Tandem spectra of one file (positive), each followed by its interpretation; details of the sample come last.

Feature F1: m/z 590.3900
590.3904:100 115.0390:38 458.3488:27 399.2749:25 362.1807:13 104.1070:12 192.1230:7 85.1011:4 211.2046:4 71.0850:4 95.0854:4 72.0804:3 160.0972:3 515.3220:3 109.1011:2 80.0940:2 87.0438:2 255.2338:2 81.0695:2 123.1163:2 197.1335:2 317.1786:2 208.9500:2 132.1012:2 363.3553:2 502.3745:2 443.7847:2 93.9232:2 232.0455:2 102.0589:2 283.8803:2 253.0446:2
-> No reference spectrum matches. Candidate ion formulas, none certain: C30H56NO10+, score 0.71. Under C30H56NO10+: main product ions: 515.3220 C27H47O9+, 502.3745 C27H52NO7+, 458.3488 C25H48NO6+, 399.2749 C22H39O6+, 362.1807 C16H28NO8+, 232.0455 C8H10NO7+, 197.1335 C15H17+, 192.1230 C8H18NO4+, 160.0972 C7H14NO3+, 123.1163 C9H15+, 115.0390 C5H7O3+, 109.1011 C8H13+, 95.0854 C7H11+, 87.0438 C4H7O2+, 85.1011 C6H13+, 81.0695 C6H9+, 71.0850 C5H11+. Precursor loses C5H8O4 to 458.3488. Observed at 1061 s.

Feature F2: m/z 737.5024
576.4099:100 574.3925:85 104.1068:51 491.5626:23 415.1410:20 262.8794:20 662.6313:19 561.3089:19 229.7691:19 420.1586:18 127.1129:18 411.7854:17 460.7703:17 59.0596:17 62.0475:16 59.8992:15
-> Ion formula probably C36H74NaO13+. This ion alone may not settle the call. Observed at 1056 s.

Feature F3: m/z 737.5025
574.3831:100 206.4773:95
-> Composition C36H74NaO13+; not identified further. This ion alone may not settle the call. Observed at 1056 s.

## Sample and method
Source given for the study: environmental samples
Instrument: Q Exactive
Preparation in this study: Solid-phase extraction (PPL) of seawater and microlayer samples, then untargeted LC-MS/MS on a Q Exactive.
Extract: solid-phase extraction (PPL)
Material: total organic matter
Setting: seaspray mesocosm
Study: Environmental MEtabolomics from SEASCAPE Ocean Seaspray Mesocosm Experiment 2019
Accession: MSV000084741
